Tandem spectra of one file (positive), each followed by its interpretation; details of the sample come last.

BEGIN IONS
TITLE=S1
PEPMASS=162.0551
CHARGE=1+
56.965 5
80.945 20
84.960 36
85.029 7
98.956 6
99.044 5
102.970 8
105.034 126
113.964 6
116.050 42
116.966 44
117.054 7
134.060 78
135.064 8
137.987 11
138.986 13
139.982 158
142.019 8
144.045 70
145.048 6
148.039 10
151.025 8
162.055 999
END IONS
Ion C9H8NO2+, likely [M+H]+ of C9H7NO2; structure open. Confidence 0.83. Retention time: 1.7 min.
Peaks:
- m/z 162.055 precursor
- m/z 148.039 C8H6NO2+ loss of CH2
- m/z 144.045 C9H6NO+ loss of H2O
- m/z 134.060 C8H8NO+ loss of CO
- m/z 116.050 C8H6N+ loss of CH2O2
- m/z 105.034 C7H5O+ loss of C2H3NO
- m/z 85.029 C4H5O2+ loss of C5H3N
Candidates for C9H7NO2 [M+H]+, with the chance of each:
- 13% 2,4-Quinolinediol, Oc1cc(O)c2ccccc2n1
- 4% 2,3-dihydroisoquinoline-1,4-dione, O=C1CNC(=O)c2ccccc21
- 3% quinoline-2,6-diol, Oc1ccc2nc(O)ccc2c1
- 3% 1,2-dihydroisoquinoline-3,4-dione, O=C1NCc2ccccc2C1=O
- 77% not listed

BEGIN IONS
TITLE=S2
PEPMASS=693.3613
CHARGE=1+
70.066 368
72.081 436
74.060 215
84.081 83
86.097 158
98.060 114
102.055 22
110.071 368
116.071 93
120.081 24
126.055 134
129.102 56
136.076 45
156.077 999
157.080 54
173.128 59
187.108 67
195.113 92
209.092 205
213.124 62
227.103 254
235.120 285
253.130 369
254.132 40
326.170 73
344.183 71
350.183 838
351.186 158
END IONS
Best ion formula, uncertain: C31H49N8O10+. This scan alone may not settle the call. Confidence 0.67. Retention time: 1.7 min.
Peaks:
- m/z 326.170 C15H24N3O5+
- m/z 235.120 C11H15N4O2+
- m/z 213.124 C10H17N2O3+
- m/z 209.092 C10H13N2O3+
- m/z 195.113 C10H15N2O2+
- m/z 187.108 C8H15N2O3+
- m/z 173.128 C8H17N2O2+
- m/z 156.077 C6H10N3O2+
- m/z 136.076 C8H10NO+
- m/z 126.055 C6H8NO2+
- m/z 116.071 C5H10NO2+
- m/z 110.071 C5H8N3+
- m/z 98.060 C5H8NO+
- m/z 86.097 C5H12N+
- m/z 84.081 C5H10N+
- m/z 74.060 C3H8NO+
- m/z 72.081 C4H10N+
- m/z 70.066 C4H8N+
Candidates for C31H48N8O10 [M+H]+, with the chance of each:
- 12% CC(=O)NC(C(=O)NC(C(=O)NC(C(=O)N1CCCC1C(=O)N1CCCC1C(=O)NC(Cc1cnc[nH]1)C(=O)O)C(C)C)C(C)O)C(C)O (in silico)
- 88% not listed

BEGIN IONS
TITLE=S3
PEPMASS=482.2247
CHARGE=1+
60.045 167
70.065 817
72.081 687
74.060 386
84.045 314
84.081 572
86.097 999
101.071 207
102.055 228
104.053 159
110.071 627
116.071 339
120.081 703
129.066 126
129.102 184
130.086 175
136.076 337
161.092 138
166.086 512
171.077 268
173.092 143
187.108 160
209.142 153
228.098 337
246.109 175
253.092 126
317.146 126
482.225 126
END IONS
Best ion formula, uncertain: C19H33N5NaO8+. This ion alone may not settle the call. Confidence 0.54. Retention time: 1.6 min.
Peaks:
- m/z 482.225 precursor
- m/z 209.142 C12H19NO2+•
- m/z 187.108 C8H15N2O3+
- m/z 173.092 C7H13N2O3+
- m/z 171.077 C7H11N2O3+
- m/z 166.086 C9H12NO2+
- m/z 161.092 C6H13N2O3+
- m/z 136.076 C8H10NO+
- m/z 130.086 C6H12NO2+
- m/z 129.066 C5H9N2O2+
- m/z 116.071 C5H10NO2+
- m/z 110.071 C5H8N3+
- m/z 102.055 C4H8NO2+
- m/z 101.071 C4H9N2O+
- m/z 86.097 C5H12N+
- m/z 84.081 C5H10N+
- m/z 84.045 C4H6NO+
- m/z 74.060 C3H8NO+
- m/z 72.081 C4H10N+
- m/z 70.065 C4H8N+
- m/z 60.045 C2H6NO+

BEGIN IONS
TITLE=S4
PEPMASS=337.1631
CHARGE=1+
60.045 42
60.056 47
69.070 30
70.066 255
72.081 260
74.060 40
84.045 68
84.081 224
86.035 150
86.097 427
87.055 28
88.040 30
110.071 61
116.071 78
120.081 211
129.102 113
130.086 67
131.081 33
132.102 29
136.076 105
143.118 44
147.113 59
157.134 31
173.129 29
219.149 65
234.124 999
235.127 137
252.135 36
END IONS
Reads as metal adduct ion. Confidence 0.54. Retention time: 1.7 min.

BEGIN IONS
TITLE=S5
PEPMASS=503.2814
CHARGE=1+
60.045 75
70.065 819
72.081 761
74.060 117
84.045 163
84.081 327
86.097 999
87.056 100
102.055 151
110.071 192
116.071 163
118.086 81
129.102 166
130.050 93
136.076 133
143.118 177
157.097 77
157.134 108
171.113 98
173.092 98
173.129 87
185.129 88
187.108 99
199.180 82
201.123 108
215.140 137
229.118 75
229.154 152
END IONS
Best ion formula, uncertain: C21H39N6O8+. This ion alone may not settle the call. Confidence 0.66. Retention time: 1.8 min.
Peaks:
- m/z 229.154 C11H21N2O3+
- m/z 215.140 C10H19N2O3+
- m/z 201.123 C9H17N2O3+
- m/z 199.180 C11H23N2O+
- m/z 187.108 C8H15N2O3+
- m/z 185.129 C9H17N2O2+
- m/z 173.129 C8H17N2O2+
- m/z 173.092 C7H13N2O3+
- m/z 171.113 C8H15N2O2+
- m/z 157.134 C8H17N2O+
- m/z 157.097 C7H13N2O2+
- m/z 143.118 C7H15N2O+
- m/z 136.076 C8H10NO+
- m/z 130.050 C5H8NO3+
- m/z 118.086 C5H12NO2+
- m/z 116.071 C5H10NO2+
- m/z 110.071 C5H8N3+
- m/z 102.055 C4H8NO2+
- m/z 87.056 C3H7N2O+
- m/z 86.097 C5H12N+
- m/z 84.081 C5H10N+
- m/z 84.045 C4H6NO+
- m/z 74.060 C3H8NO+
- m/z 72.081 C4H10N+
- m/z 70.065 C4H8N+
- m/z 60.045 C2H6NO+

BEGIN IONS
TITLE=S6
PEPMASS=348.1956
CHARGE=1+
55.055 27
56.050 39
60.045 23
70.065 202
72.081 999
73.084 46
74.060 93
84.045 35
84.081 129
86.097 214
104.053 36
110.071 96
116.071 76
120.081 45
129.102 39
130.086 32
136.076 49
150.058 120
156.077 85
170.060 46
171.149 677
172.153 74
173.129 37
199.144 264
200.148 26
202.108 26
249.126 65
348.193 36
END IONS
[M+H]+ of C15H29N3O4S; a weak lead is Val-Val-Met, CSCCC(NC(=O)C(NC(=O)C(N)C(C)C)C(C)C)C(=O)O or something close to it. Confidence 0.55. Retention time: 1.7 min.
Peaks:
- m/z 348.193 precursor
- m/z 249.126 C10H21N2O3S+ loss of C5H9NO
- m/z 199.144 C10H19N2O2+ loss of C5H11NO2S
- m/z 171.149 C9H19N2O+ loss of C6H11NO3S
- m/z 156.077 C6H10N3O2+ loss of C9H20O2S
- m/z 150.058 C5H12NO2S+ loss of C10H18N2O2
- m/z 136.076 C8H10NO+
- m/z 116.071 C5H10NO2+
- m/z 110.071 C5H8N3+
- m/z 86.097 C5H12N+
- m/z 84.081 C5H10N+
- m/z 74.060 C3H8NO+
- m/z 72.081 C4H10N+
- m/z 70.065 C4H8N+
Candidates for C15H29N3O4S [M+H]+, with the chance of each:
- 55% Val-Val-Met, CSCCC(NC(=O)C(NC(=O)C(N)C(C)C)C(C)C)C(=O)O
- 45% not listed

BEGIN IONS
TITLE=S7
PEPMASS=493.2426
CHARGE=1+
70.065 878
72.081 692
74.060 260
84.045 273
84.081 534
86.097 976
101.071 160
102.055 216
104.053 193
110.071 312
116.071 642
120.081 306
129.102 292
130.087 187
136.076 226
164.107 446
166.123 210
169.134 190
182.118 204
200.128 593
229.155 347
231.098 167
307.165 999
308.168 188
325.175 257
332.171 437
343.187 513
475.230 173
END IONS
Mass differences fit H2O to 475.230. Small ions: 130.087 C6H12NO2+, 116.071 C5H10NO2+, 102.055 C4H8NO2+, 101.071 C4H9N2O+, 86.097 C5H12N+, 84.081 C5H10N+, 84.045 C4H6NO+, 74.060 C3H8NO+, 72.081 C4H10N+, 70.065 C4H8N+. Commonly read as 86.097 (leucine or isoleucine immonium), 84.081 (lysine or pipecolate immonium), 84.045 (glutamate or glutamine fragment), though other structures fit. Retention time: 1.6 min.

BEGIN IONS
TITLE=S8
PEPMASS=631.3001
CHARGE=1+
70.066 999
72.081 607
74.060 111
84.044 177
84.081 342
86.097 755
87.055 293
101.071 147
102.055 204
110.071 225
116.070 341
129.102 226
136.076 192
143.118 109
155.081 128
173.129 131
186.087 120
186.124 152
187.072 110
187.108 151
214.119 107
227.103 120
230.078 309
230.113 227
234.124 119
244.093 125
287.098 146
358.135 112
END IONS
Small ions: 116.070 C5H10NO2+, 102.055 C4H8NO2+, 101.071 C4H9N2O+, 87.055 C3H7N2O+, 86.097 C5H12N+, 84.081 C5H10N+, 84.044 C4H6NO+, 74.060 C3H8NO+, 72.081 C4H10N+, 70.066 C4H8N+. Commonly read as 86.097 (leucine or isoleucine immonium), 84.081 (lysine or pipecolate immonium), 84.044 (glutamate or glutamine fragment), though other structures fit. Retention time: 1.7 min.

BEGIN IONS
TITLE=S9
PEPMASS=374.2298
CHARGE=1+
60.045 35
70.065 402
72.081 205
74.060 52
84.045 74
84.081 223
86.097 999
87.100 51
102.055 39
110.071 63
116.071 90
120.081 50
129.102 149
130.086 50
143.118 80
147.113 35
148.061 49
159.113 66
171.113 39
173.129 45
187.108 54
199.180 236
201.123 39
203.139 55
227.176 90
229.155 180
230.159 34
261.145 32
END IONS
[M+H]+ of C17H31N3O6; a weak lead is Ile-Ile-Glu, CCC(C)C(N)C(=O)NC(C(=O)NC(CCC(=O)O)C(=O)O)C(C)CC or something close to it. Confidence 0.50. Retention time: 1.6 min.
Peaks:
- m/z 229.155 C11H21N2O3+ loss of C6H11NO3
- m/z 227.176 C12H23N2O2+ loss of C5H9NO4
- m/z 203.139 C9H19N2O3+ loss of C8H13NO3
- m/z 199.180 C11H23N2O+ loss of C6H9NO5
- m/z 187.108 C8H15N2O3+ loss of C9H17NO3
- m/z 173.129 C8H17N2O2+
- m/z 159.113 C7H15N2O2+
- m/z 148.061 C5H10NO4+
- m/z 143.118 C7H15N2O+
- m/z 130.086 C6H12NO2+
- m/z 116.071 C5H10NO2+
- m/z 110.071 C5H8N3+
- m/z 86.097 C5H12N+
- m/z 84.081 C5H10N+
- m/z 84.045 C4H6NO+
- m/z 74.060 C3H8NO+
- m/z 72.081 C4H10N+
- m/z 70.065 C4H8N+
Candidates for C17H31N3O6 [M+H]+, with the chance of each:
- 16% Ile-Ile-Glu, CCC(C)C(N)C(=O)NC(C(=O)NC(CCC(=O)O)C(=O)O)C(C)CC
- 10% Leu-Leu-Glu, CC(C)CC(N)C(=O)NC(CC(C)C)C(=O)NC(CCC(=O)O)C(=O)O
- 7% Ile-Leu-Glu, CCC(C)C(N)C(=O)NC(CC(C)C)C(=O)NC(CCC(=O)O)C(=O)O
- 5% Leu-Ile-Glu, CCC(C)C(NC(=O)C(N)CC(C)C)C(=O)NC(CCC(=O)O)C(=O)O
- 62% not listed

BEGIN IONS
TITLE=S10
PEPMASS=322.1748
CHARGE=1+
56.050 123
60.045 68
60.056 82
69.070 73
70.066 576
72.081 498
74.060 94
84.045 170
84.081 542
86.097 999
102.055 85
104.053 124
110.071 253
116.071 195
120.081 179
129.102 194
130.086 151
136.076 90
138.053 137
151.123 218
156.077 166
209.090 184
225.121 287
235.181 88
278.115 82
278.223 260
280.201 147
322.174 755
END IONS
Ion C14H25N3NaO4+, likely [M+Na]+ of C14H25N3O4; structure open. This scan alone may not settle the call. Confidence 0.78. Retention time: 1.6 min.
Peaks:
- m/z 322.174 precursor
- m/z 235.181 C14H23N2O+ loss of H2NNaO3
- m/z 225.121 C9H18N2NaO3+ loss of C5H7NO
- m/z 209.090 C8H14N2NaO3+ loss of C6H11NO
- m/z 156.077 C6H10N3O2+ loss of C8H15NaO2
- m/z 151.123 C9H15N2+ loss of C5H10NNaO4
- m/z 138.053 C5H9NNaO2+ loss of C9H16N2O2
- m/z 136.076 C8H10NO+ loss of C6H15N2NaO3
- m/z 130.086 C6H12NO2+ loss of C8H13N2NaO2
- m/z 116.071 C5H10NO2+
- m/z 110.071 C5H8N3+
- m/z 102.055 C4H8NO2+
- m/z 86.097 C5H12N+
- m/z 84.081 C5H10N+
- m/z 84.045 C4H6NO+
- m/z 74.060 C3H8NO+
- m/z 72.081 C4H10N+
- m/z 70.066 C4H8N+
- m/z 69.070 C5H9+
- m/z 60.045 C2H6NO+
- m/z 56.050 C3H6N+
Candidates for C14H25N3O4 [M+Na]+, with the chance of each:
- 12% Leu-Ala-Pro, CC(C)CC(N)C(=O)NC(C)C(=O)N1CCCC1C(=O)O
- 11% Ile-Ala-Pro, CCC(C)C(N)C(=O)NC(C)C(=O)N1CCCC1C(=O)O
- 77% not listed

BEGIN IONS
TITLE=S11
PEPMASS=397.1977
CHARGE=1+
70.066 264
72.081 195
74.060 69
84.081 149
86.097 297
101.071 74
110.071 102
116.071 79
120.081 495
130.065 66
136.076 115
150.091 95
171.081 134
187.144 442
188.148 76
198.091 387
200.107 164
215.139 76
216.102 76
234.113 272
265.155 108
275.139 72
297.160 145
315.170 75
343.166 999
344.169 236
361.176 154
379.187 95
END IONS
Ion C19H29N2O7+, likely [M+H]+ of C19H28N2O7; structure open. This scan alone may not settle the call. Confidence 0.85. Retention time: 1.7 min.
Peaks:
- m/z 379.187 C19H27N2O6+ loss of H2O
- m/z 361.176 C19H25N2O5+ loss of 2 H2O
- m/z 343.166 C19H23N2O4+ loss of 3 H2O
- m/z 315.170 C18H23N2O3+ loss of CH6O4
- m/z 297.160 C18H21N2O2+ loss of CH8O5
- m/z 275.139 C15H19N2O3+ loss of C4H10O4
- m/z 265.155 C14H21N2O3+ loss of C5H8O4
- m/z 234.113 C13H16NO3+ loss of C6H13NO4
- m/z 216.102 C13H14NO2+ loss of C6H15NO5
- m/z 215.139 C10H19N2O3+ loss of C9H10O4
- m/z 200.107 C13H14NO+ loss of C6H15NO6
- m/z 198.091 C13H12NO+ loss of C6H17NO6
- m/z 187.144 C9H19N2O2+
- m/z 171.081 C12H11O+
- m/z 150.091 C9H12NO+
- m/z 136.076 C8H10NO+
- m/z 130.065 C9H8N+
- m/z 116.071 C5H10NO2+
- m/z 101.071 C4H9N2O+
- m/z 86.097 C5H12N+
- m/z 84.081 C5H10N+
- m/z 74.060 C3H8NO+
- m/z 72.081 C4H10N+
- m/z 70.066 C4H8N+

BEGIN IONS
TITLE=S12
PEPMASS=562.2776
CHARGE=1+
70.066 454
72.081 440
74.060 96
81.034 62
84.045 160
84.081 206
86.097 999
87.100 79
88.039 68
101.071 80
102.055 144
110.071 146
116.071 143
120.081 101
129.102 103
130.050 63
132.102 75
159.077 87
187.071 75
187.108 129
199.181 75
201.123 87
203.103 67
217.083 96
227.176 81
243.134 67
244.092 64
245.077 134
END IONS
Small ions: 130.050 C5H8NO3+, 116.071 C5H10NO2+, 102.055 C4H8NO2+, 101.071 C4H9N2O+, 88.039 C3H6NO2+, 86.097 C5H12N+, 84.081 C5H10N+, 84.045 C4H6NO+, 74.060 C3H8NO+, 72.081 C4H10N+, 70.066 C4H8N+. Commonly read as 86.097 (leucine or isoleucine immonium), 84.081 (lysine or pipecolate immonium), 84.045 (glutamate or glutamine fragment), though other structures fit. Retention time: 1.6 min.

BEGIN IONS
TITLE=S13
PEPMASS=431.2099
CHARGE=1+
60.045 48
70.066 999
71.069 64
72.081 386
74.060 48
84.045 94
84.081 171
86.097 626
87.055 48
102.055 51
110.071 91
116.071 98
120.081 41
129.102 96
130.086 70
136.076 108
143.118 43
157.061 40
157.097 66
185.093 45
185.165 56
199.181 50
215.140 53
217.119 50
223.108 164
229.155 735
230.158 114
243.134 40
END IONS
Small ions: 116.071 C5H10NO2+, 102.055 C4H8NO2+, 86.097 C5H12N+, 84.081 C5H10N+, 84.045 C4H6NO+, 72.081 C4H10N+, 70.066 C4H8N+. Commonly read as 86.097 (leucine or isoleucine immonium), 84.081 (lysine or pipecolate immonium), 70.066 (proline immonium), though other structures fit. Retention time: 1.7 min.

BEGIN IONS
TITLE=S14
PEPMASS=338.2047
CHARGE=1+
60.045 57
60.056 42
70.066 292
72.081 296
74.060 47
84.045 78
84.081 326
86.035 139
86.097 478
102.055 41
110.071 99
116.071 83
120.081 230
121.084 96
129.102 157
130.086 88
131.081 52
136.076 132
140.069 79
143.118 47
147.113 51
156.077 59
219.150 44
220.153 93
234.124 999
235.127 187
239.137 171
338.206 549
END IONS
Best ion formula, uncertain: C15H29N3NaO4+. This ion alone may not settle the call. Confidence 0.74. Retention time: 1.7 min.
Peaks:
- m/z 338.206 precursor
- m/z 239.137 C10H20N2NaO3+ loss of C5H9NO
- m/z 220.153 C10H22NO4+ loss of C5H7N2Na
- m/z 219.150 C13H19N2O+ loss of C2H10NNaO3
- m/z 156.077 C6H10N3O2+ loss of C9H19NaO2
- m/z 147.113 C6H15N2O2+ loss of C9H14NNaO2
- m/z 143.118 C7H15N2O+ loss of C8H14NNaO3
- m/z 140.069 C5H11NNaO2+ loss of C10H18N2O2
- m/z 136.076 C8H10NO+
- m/z 131.081 C5H11N2O2+
- m/z 130.086 C6H12NO2+
- m/z 116.071 C5H10NO2+
- m/z 110.071 C5H8N3+
- m/z 102.055 C4H8NO2+
- m/z 86.097 C5H12N+
- m/z 84.081 C5H10N+
- m/z 84.045 C4H6NO+
- m/z 74.060 C3H8NO+
- m/z 72.081 C4H10N+
- m/z 70.066 C4H8N+
- m/z 60.045 C2H6NO+

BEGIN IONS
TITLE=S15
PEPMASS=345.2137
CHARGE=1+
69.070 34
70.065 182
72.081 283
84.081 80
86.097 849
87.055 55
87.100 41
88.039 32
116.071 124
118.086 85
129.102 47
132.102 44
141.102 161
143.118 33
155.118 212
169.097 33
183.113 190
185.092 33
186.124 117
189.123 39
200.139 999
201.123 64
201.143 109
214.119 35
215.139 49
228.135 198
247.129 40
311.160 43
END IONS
[M+H]+ of C15H28N4O5; a weak lead is Asn-Ile-Val, CCC(C)C(NC(=O)C(N)CC(N)=O)C(=O)NC(C(=O)O)C(C)C or something close to it. Confidence 0.52. Retention time: 1.7 min.
Peaks:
- m/z 228.135 C10H18N3O3+ loss of C5H11NO2
- m/z 215.139 C10H19N2O3+ loss of C5H10N2O2
- m/z 201.123 C9H17N2O3+ loss of C6H12N2O2
- m/z 200.139 C9H18N3O2+ loss of C6H11NO3
- m/z 186.124 C8H16N3O2+ loss of C7H13NO3
- m/z 183.113 C9H15N2O2+ loss of C6H14N2O3
- m/z 155.118 C8H15N2O+ loss of C7H14N2O4
- m/z 141.102 C7H13N2O+
- m/z 132.102 C6H14NO2+
- m/z 118.086 C5H12NO2+
- m/z 116.071 C5H10NO2+
- m/z 87.055 C3H7N2O+
- m/z 86.097 C5H12N+
- m/z 84.081 C5H10N+
- m/z 72.081 C4H10N+
- m/z 70.065 C4H8N+
Candidates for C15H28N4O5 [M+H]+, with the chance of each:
- 29% Asn-Ile-Val, CCC(C)C(NC(=O)C(N)CC(N)=O)C(=O)NC(C(=O)O)C(C)C
- 7% Asn-Leu-Val, CC(C)CC(NC(=O)C(N)CC(N)=O)C(=O)NC(C(=O)O)C(C)C
- 64% not listed

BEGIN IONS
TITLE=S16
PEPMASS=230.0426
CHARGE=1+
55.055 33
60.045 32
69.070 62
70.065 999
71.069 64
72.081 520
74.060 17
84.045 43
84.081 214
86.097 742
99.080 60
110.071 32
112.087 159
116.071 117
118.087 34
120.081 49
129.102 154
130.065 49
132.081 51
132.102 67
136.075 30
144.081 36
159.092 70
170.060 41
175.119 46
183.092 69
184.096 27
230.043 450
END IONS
Small ions: 116.071 C5H10NO2+, 72.081 C4H10N+, 70.065 C4H8N+. Commonly read as 70.065 (proline immonium), though other structures fit. Formula candidates: C5H13NO7P+ 0.28. Retention time: 1.7 min.

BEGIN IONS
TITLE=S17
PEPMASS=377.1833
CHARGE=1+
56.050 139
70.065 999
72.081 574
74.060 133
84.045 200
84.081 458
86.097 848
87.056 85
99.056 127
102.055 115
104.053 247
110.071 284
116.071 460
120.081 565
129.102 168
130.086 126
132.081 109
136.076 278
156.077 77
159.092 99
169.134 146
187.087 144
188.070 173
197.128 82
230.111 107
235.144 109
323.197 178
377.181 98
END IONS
Ion C15H29N4O5S+, likely [M+H]+ of C15H28N4O5S; structure open. This scan alone may not settle the call. Confidence 0.76. Retention time: 1.6 min.
Peaks:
- m/z 235.144 C13H19N2O2+ loss of C2H10N2O3S
- m/z 197.128 C10H17N2O2+ loss of C5H12N2O3S
- m/z 188.070 C11H10NO2+ loss of C4H19N3O3S
- m/z 187.087 C11H11N2O+ loss of C4H18N2O4S
- m/z 169.134 C9H17N2O+
- m/z 159.092 C10H11N2+
- m/z 156.077 C6H10N3O2+
- m/z 136.076 C8H10NO+
- m/z 132.081 C9H10N+
- m/z 130.086 C6H12NO2+
- m/z 116.071 C5H10NO2+
- m/z 110.071 C5H8N3+
- m/z 104.053 C4H10NS+
- m/z 102.055 C4H8NO2+
- m/z 99.056 C4H7N2O+
- m/z 87.056 C3H7N2O+
- m/z 86.097 C5H12N+
- m/z 84.081 C5H10N+
- m/z 84.045 C4H6NO+
- m/z 74.060 C3H8NO+
- m/z 72.081 C4H10N+
- m/z 70.065 C4H8N+
- m/z 56.050 C3H6N+

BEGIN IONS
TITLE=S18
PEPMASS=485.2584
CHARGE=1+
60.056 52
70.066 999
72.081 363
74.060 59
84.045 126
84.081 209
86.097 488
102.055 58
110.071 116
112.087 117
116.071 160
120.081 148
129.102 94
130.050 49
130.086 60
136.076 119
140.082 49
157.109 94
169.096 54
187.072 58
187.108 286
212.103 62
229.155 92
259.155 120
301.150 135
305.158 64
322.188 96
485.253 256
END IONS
Small ions: 136.076 C8H10NO+, 116.071 C5H10NO2+, 102.055 C4H8NO2+, 86.097 C5H12N+, 84.081 C5H10N+, 84.045 C4H6NO+, 74.060 C3H8NO+, 72.081 C4H10N+, 70.066 C4H8N+. Commonly read as 86.097 (leucine or isoleucine immonium), 84.081 (lysine or pipecolate immonium), 70.066 (proline immonium), though other structures fit. Retention time: 1.7 min.

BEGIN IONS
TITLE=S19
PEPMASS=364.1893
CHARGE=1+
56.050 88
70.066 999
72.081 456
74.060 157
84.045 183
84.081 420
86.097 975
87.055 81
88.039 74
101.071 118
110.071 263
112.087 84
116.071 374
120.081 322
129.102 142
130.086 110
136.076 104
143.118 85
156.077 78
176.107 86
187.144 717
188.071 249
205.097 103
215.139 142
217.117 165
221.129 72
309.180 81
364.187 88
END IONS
[M+H]+ of C15H29N3O5S; a weak lead is Ile-Met-Thr, CCC(C)C(N)C(=O)NC(CCSC)C(=O)NC(C(=O)O)C(C)O or something close to it. Confidence 0.52. Retention time: 1.8 min.
Peaks:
- m/z 364.187 precursor
- m/z 221.129 C12H17N2O2+ loss of C3H13NO3S
- m/z 217.117 C9H17N2O4+ loss of C6H13NOS
- m/z 215.139 C10H19N2O3+ loss of C5H11NO2S
- m/z 188.071 C11H10NO2+ loss of C4H20N2O3S
- m/z 187.144 C9H19N2O2+ loss of C6H11NO3S
- m/z 176.107 C11H14NO+ loss of C4H16N2O4S
- m/z 156.077 C6H10N3O2+
- m/z 143.118 C7H15N2O+
- m/z 136.076 C8H10NO+
- m/z 130.086 C6H12NO2+
- m/z 116.071 C5H10NO2+
- m/z 112.087 C5H10N3+
- m/z 110.071 C5H8N3+
- m/z 101.071 C4H9N2O+
- m/z 88.039 C3H6NO2+
- m/z 87.055 C3H7N2O+
- m/z 86.097 C5H12N+
- m/z 84.081 C5H10N+
- m/z 84.045 C4H6NO+
- m/z 74.060 C3H8NO+
- m/z 72.081 C4H10N+
- m/z 70.066 C4H8N+
- m/z 56.050 C3H6N+

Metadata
Source: Mus musculus
Instrument: QExactive
Strain: DBA/2J
Time: 1 week
Material: feces
Data set: Mouse Paroxetine administration
Keywords: fecal metabolome, paroxetine, mouse
MassIVE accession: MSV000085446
